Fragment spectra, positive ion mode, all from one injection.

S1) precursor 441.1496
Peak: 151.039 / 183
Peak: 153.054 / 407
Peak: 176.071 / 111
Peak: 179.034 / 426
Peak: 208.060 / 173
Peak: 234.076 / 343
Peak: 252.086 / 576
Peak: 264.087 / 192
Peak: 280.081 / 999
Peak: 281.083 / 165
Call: Small ions: 153.054 C8H9O3+. No formula scored well. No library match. tR 108 s.

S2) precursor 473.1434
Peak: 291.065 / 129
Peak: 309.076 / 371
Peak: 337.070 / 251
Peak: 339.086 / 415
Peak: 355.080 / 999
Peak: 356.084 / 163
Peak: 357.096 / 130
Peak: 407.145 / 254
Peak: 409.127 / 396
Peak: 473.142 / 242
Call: Ion formula probably C24H25O10+. tR 117 s.
Ranked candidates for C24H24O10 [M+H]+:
  Isatropolone C, CCC(O)C(=O)C1=C2C=C(C)Oc3c4c(c(=O)cc(c32)C1=O)C1(O)C(O4)OC(C)C(OC)C1O: 0.12
  other: 0.88
Annotated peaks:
  473.142 C24H25O10+ precursor
  409.127 C23H21O7+ loss of CH2O2 + H2O
  357.096 C19H17O7+
  355.080 C19H15O7+
  339.086 C19H15O6+
  337.070 C19H13O6+
  309.076 C18H13O5+
  291.065 C18H11O4+

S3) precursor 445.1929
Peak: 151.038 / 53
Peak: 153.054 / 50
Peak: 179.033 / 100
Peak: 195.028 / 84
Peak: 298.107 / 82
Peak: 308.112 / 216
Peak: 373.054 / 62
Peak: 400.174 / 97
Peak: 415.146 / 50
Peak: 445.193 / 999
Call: Small ions: 153.054 C8H9O3+. No formula scored well. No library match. tR 235 s.

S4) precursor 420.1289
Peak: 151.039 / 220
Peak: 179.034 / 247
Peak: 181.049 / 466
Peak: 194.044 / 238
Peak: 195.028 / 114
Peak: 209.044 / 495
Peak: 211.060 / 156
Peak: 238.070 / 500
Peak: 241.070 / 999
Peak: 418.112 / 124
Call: Formula candidates: C18H22ClF3N3O3+, score 0.68. Top candidate: [M+H]+ of C18H21ClF3N3O3. Under C18H22ClF3N3O3+: fragment formulas: 241.070 C9H13ClF3N2+, 151.039 C8H7O3+. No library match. tR 115 s.

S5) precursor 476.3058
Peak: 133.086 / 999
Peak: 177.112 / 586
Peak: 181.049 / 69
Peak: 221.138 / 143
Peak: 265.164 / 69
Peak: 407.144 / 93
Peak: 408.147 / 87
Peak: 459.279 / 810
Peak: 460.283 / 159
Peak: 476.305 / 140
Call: Likely decaethylene glycol, OCCOCCOCCOCCOCCOCCOCCOCCOCCOCCO (C20H42O11, [M+NH4]+). Likely class: Organooxygen compounds. tR 136 s.
Ranked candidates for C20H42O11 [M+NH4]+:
  decaethylene glycol, OCCOCCOCCOCCOCCOCCOCCOCCOCCOCCO: 0.84
  other: 0.16
Annotated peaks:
  476.305 C20H46NO11+ precursor
  459.279 C20H43O11+ loss of NH3
  221.138 C10H21O5+ (piece *CCOCCOCCOCCOCCO)
  177.112 C8H17O4+ (piece *CCOCCOCCOCCO)
  133.086 C6H13O3+ (piece *CCOCCOCCO)

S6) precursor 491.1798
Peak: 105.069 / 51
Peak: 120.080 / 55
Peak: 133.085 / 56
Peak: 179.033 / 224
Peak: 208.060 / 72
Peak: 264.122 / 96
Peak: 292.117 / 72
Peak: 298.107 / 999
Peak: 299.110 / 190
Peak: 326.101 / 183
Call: C27H27N2O7+; most likely C27H26N2O7 as [M+H]+. No structure assigned. tR 222 s.
Annotated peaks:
  326.101 C18H16NO5+
  298.107 C17H16NO4+
  292.117 C15H18NO5+
  264.122 C14H18NO4+
  208.060 C10H10NO4+
  120.080 C8H10N+
  105.069 C8H9+

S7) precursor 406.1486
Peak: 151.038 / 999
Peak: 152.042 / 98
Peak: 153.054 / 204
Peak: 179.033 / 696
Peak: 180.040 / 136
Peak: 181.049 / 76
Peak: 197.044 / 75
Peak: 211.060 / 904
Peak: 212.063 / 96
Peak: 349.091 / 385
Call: Ion formula probably C20H24NO8+. tR 81 s.
Annotated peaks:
  349.091 C17H17O8+ loss of C3H7N
  211.060 C10H11O5+
  197.044 C9H9O5+
  153.054 C8H9O3+
  151.038 C8H7O3+

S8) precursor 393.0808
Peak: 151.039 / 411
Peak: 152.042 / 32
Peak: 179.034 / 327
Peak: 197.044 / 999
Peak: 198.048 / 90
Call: Ion formula probably C18H17O10+. tR 92 s.
Annotated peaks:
  197.044 C9H9O5+
  151.039 C8H7O3+

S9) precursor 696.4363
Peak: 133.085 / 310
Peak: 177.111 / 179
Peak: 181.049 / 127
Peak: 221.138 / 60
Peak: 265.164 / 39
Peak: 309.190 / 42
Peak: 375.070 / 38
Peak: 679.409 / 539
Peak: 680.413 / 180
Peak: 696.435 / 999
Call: Tentatively HO-PEG15-OH, OCCOCCOCCOCCOCCOCCOCCOCCOCCOCCOCCOCCOCCOCCOCCO (C30H62O16, [M+NH4]+). Likely class: Organooxygen compounds. tR 167 s.
Ranked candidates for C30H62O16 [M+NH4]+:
  HO-PEG15-OH, OCCOCCOCCOCCOCCOCCOCCOCCOCCOCCOCCOCCOCCOCCOCCO: 0.59
  CCOC(O)COCCOCCOCCOCCOCCOCCOCCOCCOCCOCCOCCOCCOCCO: 0.03
  other: 0.38
Annotated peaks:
  696.435 C30H66NO16+ precursor
  679.409 C30H63O16+ loss of NH3
  309.190 C14H29O7+
  265.164 C12H25O6+
  221.138 C10H21O5+
  177.111 C8H17O4+
  133.085 C6H13O3+

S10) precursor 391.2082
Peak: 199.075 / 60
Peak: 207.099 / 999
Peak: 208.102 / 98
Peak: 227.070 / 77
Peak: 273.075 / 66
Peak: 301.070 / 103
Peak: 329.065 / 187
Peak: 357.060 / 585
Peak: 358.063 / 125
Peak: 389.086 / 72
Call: Ion formula C20H32NaO6+; adduct and structure open. Much of the strong signal is not assigned to this ion. tR 132 s.

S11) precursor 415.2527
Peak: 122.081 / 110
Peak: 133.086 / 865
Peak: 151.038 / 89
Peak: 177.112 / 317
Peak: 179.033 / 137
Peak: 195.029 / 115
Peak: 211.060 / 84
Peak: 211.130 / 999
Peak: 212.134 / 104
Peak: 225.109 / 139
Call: Ion formula probably C18H39O10+. tR 128 s.

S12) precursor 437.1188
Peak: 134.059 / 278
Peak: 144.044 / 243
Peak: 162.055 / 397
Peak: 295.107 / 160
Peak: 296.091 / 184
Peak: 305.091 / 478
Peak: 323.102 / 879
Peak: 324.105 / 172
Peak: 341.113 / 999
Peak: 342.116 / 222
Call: No formula scored well. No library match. tR 233 s.

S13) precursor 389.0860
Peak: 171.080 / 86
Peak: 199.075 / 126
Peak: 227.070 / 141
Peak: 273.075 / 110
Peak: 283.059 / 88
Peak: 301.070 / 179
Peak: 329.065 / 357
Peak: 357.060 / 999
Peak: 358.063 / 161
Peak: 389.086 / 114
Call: C19H17O9+; most likely C19H16O9 as [M+H]+. No structure assigned. tR 139 s.
Annotated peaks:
  389.086 C19H17O9+ precursor
  357.060 C18H13O8+ loss of CH4O
  329.065 C17H13O7+ loss of C2H4O2
  301.070 C16H13O6+ loss of C3H4O3
  283.059 C16H11O5+
  273.075 C15H13O5+
  227.070 C14H11O3+
  199.075 C13H11O2+
  171.080 C12H11O+

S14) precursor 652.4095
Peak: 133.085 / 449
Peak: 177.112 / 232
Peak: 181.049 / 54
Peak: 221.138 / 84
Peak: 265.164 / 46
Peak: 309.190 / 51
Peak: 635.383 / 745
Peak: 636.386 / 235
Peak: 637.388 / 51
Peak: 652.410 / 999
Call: Likely HO-PEG14-OH, OCCOCCOCCOCCOCCOCCOCCOCCOCCOCCOCCOCCOCCOCCO (C28H58O15, [M+NH4]+). Likely class: Organooxygen compounds. tR 161 s.
Ranked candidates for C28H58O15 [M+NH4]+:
  HO-PEG14-OH, OCCOCCOCCOCCOCCOCCOCCOCCOCCOCCOCCOCCOCCOCCO: 0.81
  other: 0.19
Annotated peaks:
  652.410 C28H62NO15+ precursor
  635.383 C28H59O15+ loss of NH3
  309.190 C14H29O7+ (piece *CCOCCOCCOCCOCCOCCOCCO)
  265.164 C12H25O6+ (piece *CCOCCOCCOCCOCCOCCO)
  221.138 C10H21O5+ (piece *CCOCCOCCOCCOCCO)
  177.112 C8H17O4+ (piece *CCOCCOCCOCCO)
  133.085 C6H13O3+ (piece *CCOCCOCCO)

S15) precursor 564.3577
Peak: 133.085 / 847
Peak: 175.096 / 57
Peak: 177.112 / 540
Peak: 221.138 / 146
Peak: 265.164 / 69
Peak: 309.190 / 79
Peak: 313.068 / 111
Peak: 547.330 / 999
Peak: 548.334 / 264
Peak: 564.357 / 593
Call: Likely dodecaethylene glycol, OCCOCCOCCOCCOCCOCCOCCOCCOCCOCCOCCOCCO (C24H50O13, [M+NH4]+). Likely class: Organooxygen compounds. tR 150 s.
Ranked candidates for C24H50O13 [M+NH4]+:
  dodecaethylene glycol, OCCOCCOCCOCCOCCOCCOCCOCCOCCOCCOCCOCCO: 0.79
  other: 0.21
Annotated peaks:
  564.357 C24H54NO13+ precursor
  547.330 C24H51O13+ loss of NH3
  309.190 C14H29O7+ (piece *CCOCCOCCOCCOCCOCCOCCO)
  265.164 C12H25O6+ (piece *CCOCCOCCOCCOCCOCCO)
  221.138 C10H21O5+ (piece *CCOCCOCCOCCOCCO)
  177.112 C8H17O4+ (piece *CCOCCOCCOCCO)
  175.096 C8H15O4+
  133.085 C6H13O3+ (piece *CCOCCOCCO)

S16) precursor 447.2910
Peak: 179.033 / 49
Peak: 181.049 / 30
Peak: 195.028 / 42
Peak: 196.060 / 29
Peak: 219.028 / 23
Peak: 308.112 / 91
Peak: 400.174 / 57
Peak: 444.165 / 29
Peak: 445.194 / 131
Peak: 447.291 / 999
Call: Ion formula C21H44NaO8+; adduct and structure open. Another ion of the same compound would help confirm this. tR 246 s.

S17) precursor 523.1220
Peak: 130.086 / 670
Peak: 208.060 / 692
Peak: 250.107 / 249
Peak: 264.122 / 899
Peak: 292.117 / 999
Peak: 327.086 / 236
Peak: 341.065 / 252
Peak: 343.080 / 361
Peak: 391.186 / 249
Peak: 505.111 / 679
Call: Neutral losses: H2O to 505.111. Small ions: 130.086 C6H12NO2+. Formula candidates: C19H29N2O11P2+, score 0.12. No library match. tR 236 s.

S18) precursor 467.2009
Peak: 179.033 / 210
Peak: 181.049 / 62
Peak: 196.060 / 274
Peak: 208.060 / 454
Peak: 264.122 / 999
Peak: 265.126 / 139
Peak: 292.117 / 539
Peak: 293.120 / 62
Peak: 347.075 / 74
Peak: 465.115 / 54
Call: Neutral losses: C8H13NO5 to 264.122. No formula scored well. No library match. tR 213 s.

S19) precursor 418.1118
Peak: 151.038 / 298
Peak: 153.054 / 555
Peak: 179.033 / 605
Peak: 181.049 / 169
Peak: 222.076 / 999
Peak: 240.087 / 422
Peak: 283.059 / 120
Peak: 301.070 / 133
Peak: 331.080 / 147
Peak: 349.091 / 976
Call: Probably not a sample metabolite as such: calcium adduct ion, CaC14H24N3O9+. tR 75 s.

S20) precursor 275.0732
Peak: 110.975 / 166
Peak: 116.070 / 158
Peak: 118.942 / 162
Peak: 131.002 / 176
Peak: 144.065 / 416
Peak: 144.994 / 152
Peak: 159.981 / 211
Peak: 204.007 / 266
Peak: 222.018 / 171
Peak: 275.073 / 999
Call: Small ions: 144.065 C6H10NO3+, 116.070 C5H10NO2+. No formula scored well. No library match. tR 37 s.

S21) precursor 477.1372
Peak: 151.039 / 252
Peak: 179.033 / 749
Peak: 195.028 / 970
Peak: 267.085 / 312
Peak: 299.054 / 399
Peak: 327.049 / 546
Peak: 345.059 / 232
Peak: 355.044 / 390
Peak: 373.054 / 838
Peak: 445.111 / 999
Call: C23H25O11+; most likely C23H24O11 as [M+H]+. No structure assigned. tR 232 s.
Annotated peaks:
  445.111 C22H21O10+ loss of CH4O
  373.054 C18H13O9+
  345.059 C17H13O8+
  327.049 C17H11O7+
  299.054 C16H11O6+
  267.085 C13H15O6+
  195.028 C9H7O5+
  151.039 C8H7O3+

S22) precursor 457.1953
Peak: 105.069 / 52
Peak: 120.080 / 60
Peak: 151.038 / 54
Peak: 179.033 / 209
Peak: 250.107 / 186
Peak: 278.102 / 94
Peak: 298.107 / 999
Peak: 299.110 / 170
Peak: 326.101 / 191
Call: C24H29N2O7+; most likely C24H28N2O7 as [M+H]+. No structure assigned. Likely class: Carboxylic acids and derivatives. tR 225 s.
Ranked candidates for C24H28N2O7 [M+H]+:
  Cc1c(O)c(O)c(O)c2c1C(=O)N(C(Cc1ccccc1)C(=O)NC(CC(C)C)C(=O)O)C2 (in silico): 0.11
  other: 0.89
Annotated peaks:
  326.101 C18H16NO5+
  298.107 C17H16NO4+
  278.102 C14H16NO5+
  250.107 C13H16NO4+
  151.038 C8H7O3+
  120.080 C8H10N+
  105.069 C8H9+

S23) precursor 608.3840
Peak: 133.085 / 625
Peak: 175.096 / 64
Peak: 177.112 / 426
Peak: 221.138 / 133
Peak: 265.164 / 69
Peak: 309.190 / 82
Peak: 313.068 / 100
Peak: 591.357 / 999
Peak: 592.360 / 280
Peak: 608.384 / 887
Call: Likely HO-PEG13-OH, OCCOCCOCCOCCOCCOCCOCCOCCOCCOCCOCCOCCOCCO (C26H54O14, [M+NH4]+). Likely class: Organooxygen compounds. tR 156 s.
Ranked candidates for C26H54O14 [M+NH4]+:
  HO-PEG13-OH, OCCOCCOCCOCCOCCOCCOCCOCCOCCOCCOCCOCCOCCO: 0.83
  other: 0.17
Annotated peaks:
  608.384 C26H58NO14+ precursor
  591.357 C26H55O14+ loss of NH3
  309.190 C14H29O7+ (piece *CCOCCOCCOCCOCCOCCOCCO)
  265.164 C12H25O6+ (piece *CCOCCOCCOCCOCCOCCO)
  221.138 C10H21O5+ (piece *CCOCCOCCOCCOCCO)
  177.112 C8H17O4+ (piece *CCOCCOCCOCCO)
  175.096 C8H15O4+
  133.085 C6H13O3+ (piece *CCOCCOCCO)

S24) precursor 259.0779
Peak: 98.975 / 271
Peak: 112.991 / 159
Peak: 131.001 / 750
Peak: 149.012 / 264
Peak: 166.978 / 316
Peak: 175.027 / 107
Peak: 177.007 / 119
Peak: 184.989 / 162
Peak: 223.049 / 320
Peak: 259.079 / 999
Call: No formula scored well. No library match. tR 31 s.

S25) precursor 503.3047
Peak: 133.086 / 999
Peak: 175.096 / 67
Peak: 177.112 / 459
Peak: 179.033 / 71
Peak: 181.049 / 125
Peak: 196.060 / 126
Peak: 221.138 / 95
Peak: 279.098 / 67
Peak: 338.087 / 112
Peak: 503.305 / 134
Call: Likely undecaethylene glycol, OCCOCCOCCOCCOCCOCCOCCOCCOCCOCCOCCO (C22H46O12, [M+H]+). Likely class: Organooxygen compounds. tR 144 s.
Ranked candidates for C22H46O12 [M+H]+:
  undecaethylene glycol, OCCOCCOCCOCCOCCOCCOCCOCCOCCOCCOCCO: 0.85
  other: 0.15
Annotated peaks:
  503.305 C22H47O12+ precursor
  221.138 C10H21O5+ (piece *CCOCCOCCOCCOCCO)
  177.112 C8H17O4+ (piece *CCOCCOCCOCCO)
  175.096 C8H15O4+
  133.086 C6H13O3+ (piece *CCOCCOCCO)

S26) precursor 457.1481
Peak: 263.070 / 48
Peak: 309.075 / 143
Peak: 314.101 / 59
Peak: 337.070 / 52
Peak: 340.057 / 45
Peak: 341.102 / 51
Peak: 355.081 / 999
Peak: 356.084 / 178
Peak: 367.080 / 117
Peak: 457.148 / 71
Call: C24H25O9+; most likely C24H24O9 as [M+H]+. No structure assigned. tR 163 s.
Annotated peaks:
  457.148 C24H25O9+ precursor
  367.080 C20H15O7+ loss of C4H10O2
  355.081 C19H15O7+
  341.102 C19H17O6+
  337.070 C19H13O6+
  309.075 C18H13O5+
  263.070 C17H11O3+

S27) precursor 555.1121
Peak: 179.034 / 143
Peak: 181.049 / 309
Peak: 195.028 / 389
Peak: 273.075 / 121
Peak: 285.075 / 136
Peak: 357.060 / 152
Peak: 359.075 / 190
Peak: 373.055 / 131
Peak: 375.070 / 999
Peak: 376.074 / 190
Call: Formula candidates: C27H23O13+, score 0.88. Under C27H23O13+: fragment formulas: 375.070 C18H15O9+, 373.055 C18H13O9+, 359.075 C18H15O8+, 357.060 C18H13O8+, 285.075 C16H13O5+, 273.075 C15H13O5+, 195.028 C9H7O5+. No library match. tR 129 s.

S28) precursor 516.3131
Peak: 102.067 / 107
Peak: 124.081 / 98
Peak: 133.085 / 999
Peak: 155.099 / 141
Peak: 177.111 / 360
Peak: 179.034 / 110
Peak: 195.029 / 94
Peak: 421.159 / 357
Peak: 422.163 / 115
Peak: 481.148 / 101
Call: Small ions: 133.085 C6H13O3+. Possible markers: 133.085 (polyethylene glycol unit). No formula scored well. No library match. tR 200 s.

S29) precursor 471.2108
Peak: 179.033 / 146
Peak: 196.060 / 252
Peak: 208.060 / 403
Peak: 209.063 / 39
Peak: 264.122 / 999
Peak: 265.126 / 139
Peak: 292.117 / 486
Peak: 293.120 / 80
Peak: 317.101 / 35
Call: C25H31N2O7+; most likely C25H30N2O7 as [M+H]+. No structure assigned. Likely class: Carboxylic acids and derivatives. tR 248 s.
Annotated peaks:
  292.117 C15H18NO5+
  264.122 C14H18NO4+
  208.060 C10H10NO4+
  196.060 C9H10NO4+

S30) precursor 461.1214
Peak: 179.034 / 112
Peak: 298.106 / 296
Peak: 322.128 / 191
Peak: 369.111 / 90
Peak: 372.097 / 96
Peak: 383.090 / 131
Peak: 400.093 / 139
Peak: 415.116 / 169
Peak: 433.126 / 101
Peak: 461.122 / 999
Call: Neutral losses: CO to 433.126, CH2O2 to 415.116. Formula candidates: C18H25N2O10S+, score 0.66. Top candidate: [M+H]+ of C18H24N2O10S. Under C18H25N2O10S+: peaks explained: 433.126 C17H25N2O9S+, 415.116 C17H23N2O8S+, 383.090 C16H19N2O7S+, 369.111 C16H21N2O6S+, 322.128 C16H20NO6+, 298.106 C17H16NO4+. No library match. tR 249 s.

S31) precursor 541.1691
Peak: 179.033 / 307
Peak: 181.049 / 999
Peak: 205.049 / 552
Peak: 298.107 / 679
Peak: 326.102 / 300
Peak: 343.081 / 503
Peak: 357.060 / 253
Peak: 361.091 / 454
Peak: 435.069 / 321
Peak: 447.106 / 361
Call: No formula scored well. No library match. tR 234 s.

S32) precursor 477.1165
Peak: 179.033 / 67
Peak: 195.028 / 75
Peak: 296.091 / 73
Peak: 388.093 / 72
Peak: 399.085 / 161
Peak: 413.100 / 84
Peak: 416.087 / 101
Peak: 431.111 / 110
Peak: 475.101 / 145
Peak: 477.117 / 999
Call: Neutral losses: CH2O2 to 431.111, CH2O2 + H2O to 413.100. No formula scored well. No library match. tR 228 s.

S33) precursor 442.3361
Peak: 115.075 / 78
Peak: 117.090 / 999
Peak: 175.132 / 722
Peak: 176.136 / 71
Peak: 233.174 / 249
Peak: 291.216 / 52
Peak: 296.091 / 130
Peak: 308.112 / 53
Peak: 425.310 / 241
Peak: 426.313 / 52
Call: Likely PPG (7), CC(O)COC(C)COC(C)COC(C)COC(C)COC(C)COC(C)CO (C21H44O8, [M+NH4]+). Likely class: Organooxygen compounds. tR 244 s.
Ranked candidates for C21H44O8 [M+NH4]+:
  PPG (7), CC(O)COC(C)COC(C)COC(C)COC(C)COC(C)COC(C)CO: 0.73
  CC(O)COCC(C)OCC(C)OCC(C)OCC(C)OCC(C)OCC(C)O: 0.04
  other: 0.23
Annotated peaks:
  425.310 C21H45O8+ loss of NH3
  233.174 C12H25O4+
  175.132 C9H19O3+
  117.090 C6H13O2+
  115.075 C6H11O2+

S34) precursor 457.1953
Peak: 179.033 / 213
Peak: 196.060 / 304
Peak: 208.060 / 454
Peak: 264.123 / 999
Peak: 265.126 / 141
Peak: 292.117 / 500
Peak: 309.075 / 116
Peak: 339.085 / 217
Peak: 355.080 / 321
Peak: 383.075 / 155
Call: Ion formula probably C24H29N2O7+. tR 204 s.
Annotated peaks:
  355.080 C19H15O7+
  339.085 C19H15O6+
  309.075 C18H13O5+
  292.117 C15H18NO5+
  264.123 C14H18NO4+
  208.060 C10H10NO4+
  196.060 C9H10NO4+

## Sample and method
Source given for the study: culture-fungus
Instrument: maXis
Material: fungal culture extract on rice medium
Medium: rice
Method: maXis QTOF LC-MS
Project: Deep Sea Marine Fungus VLC Fractions
Keywords: Fungus, Marine, Solid media, Extracts
